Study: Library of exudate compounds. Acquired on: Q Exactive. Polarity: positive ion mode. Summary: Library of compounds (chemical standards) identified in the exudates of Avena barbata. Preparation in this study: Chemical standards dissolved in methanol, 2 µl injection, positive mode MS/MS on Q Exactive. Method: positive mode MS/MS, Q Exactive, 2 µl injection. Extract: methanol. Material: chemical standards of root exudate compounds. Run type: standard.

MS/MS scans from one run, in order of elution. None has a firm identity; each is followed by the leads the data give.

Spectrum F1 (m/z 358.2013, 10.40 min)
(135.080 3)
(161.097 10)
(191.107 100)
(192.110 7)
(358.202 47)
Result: No confident formula. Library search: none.

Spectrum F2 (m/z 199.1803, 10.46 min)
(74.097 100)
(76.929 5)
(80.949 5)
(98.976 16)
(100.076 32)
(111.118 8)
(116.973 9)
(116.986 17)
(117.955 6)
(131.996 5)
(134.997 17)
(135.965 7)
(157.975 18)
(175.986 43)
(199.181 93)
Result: Low-mass fragments fit 111.118 C8H15+, 100.076 C5H10NO+, 74.097 C4H12N+. No confident formula. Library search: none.

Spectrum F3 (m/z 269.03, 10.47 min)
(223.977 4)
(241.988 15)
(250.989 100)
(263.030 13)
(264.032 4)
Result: Reads as inorganic or metal-containing ion.

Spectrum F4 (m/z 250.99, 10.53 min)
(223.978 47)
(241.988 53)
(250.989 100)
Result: Reads as inorganic or metal-containing ion.

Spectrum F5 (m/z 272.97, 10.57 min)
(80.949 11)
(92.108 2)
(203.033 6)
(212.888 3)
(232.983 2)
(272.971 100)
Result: Reads as inorganic or metal-containing ion.

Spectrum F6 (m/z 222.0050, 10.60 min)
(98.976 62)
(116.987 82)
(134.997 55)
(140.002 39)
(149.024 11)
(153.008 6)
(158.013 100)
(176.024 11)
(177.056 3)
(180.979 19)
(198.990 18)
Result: Reads as calcium adduct ion (CaC6H9NO4Na+).

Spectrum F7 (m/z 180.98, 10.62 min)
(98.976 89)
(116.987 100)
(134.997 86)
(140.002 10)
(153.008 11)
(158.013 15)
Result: Reads as calcium adduct ion (CaC4H3N3O3+).

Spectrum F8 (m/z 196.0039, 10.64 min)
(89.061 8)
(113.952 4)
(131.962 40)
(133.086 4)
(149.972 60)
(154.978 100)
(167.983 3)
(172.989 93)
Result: Reads as inorganic or metal-containing ion.

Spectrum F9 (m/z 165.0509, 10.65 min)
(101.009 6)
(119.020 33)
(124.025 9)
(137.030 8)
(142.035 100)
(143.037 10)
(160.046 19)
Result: Reads as magnesium adduct ion (MgC6H9N2O2+).

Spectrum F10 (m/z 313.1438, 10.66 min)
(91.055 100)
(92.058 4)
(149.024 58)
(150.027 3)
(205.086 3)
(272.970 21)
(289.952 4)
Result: Low-mass fragments fit 91.055 C7H7+. No confident formula. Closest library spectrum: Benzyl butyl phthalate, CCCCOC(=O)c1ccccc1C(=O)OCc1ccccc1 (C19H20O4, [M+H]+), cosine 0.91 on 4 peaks; too weak to name it.

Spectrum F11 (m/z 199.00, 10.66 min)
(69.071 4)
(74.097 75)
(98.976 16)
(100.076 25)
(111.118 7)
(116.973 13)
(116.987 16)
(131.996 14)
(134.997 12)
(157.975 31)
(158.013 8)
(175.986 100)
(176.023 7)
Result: Reads as metal adduct ion.

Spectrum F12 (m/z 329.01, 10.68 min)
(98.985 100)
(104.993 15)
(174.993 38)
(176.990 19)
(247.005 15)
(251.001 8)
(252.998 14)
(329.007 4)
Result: No confident formula. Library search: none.

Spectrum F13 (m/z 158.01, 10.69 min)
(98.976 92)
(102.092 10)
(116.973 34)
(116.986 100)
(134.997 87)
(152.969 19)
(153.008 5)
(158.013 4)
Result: Reads as inorganic or metal-containing ion.

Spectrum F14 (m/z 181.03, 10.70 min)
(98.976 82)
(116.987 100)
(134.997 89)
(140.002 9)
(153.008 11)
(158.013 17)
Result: Reads as calcium adduct ion (CaC9H10Na+).

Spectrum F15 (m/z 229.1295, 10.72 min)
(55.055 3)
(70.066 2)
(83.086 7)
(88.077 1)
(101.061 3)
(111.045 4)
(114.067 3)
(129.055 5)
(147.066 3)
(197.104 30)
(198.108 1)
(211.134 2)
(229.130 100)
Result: No confident formula. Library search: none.

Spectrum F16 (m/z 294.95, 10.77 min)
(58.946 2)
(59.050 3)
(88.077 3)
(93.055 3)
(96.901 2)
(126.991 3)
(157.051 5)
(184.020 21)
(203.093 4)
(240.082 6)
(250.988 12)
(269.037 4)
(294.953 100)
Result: Low-mass fragments fit 93.055 C3H9O3+, 88.077 C4H10NO+. No confident formula. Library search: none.

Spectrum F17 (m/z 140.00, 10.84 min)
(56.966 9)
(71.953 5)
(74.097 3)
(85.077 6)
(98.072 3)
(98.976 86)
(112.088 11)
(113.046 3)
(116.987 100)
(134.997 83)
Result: Reads as inorganic or metal-containing ion.

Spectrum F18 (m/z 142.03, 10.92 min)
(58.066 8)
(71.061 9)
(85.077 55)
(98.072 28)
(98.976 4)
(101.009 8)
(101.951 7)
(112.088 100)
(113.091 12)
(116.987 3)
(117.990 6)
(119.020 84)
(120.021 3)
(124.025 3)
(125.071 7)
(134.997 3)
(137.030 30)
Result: No confident formula. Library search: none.

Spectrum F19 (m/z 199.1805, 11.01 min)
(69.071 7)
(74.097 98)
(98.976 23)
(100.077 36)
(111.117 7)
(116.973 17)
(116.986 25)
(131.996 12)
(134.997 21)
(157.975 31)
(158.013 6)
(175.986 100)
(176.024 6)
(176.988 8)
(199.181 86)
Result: Low-mass fragments fit 111.117 C8H15+, 100.077 C5H10NO+, 74.097 C4H12N+. No confident formula. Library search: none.
